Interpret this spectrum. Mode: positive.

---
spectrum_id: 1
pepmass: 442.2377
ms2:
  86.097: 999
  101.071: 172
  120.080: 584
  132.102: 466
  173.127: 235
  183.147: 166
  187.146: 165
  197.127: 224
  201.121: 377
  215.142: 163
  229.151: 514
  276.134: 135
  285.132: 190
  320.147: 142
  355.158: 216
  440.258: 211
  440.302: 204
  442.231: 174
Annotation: Small ions: 120.080 C8H10N+, 101.071 C4H9N2O+, 86.097 C5H12N+. Often a marker: 120.080 (phenylalanine immonium), 86.097 (leucine or isoleucine immonium); isomers are possible. RT 187 s.

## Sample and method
Sample origin: Mus musculus
MS platform: maXis
Material: feces
Genotype: wild type
Strain: C57Bl/6
Health: NASH, obesity, HCC
Time: 11 months
Antibiotics: none
Method: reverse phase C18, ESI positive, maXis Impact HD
Extract: ethanol-water (9:1)
Treatment: high-fat diet
Title: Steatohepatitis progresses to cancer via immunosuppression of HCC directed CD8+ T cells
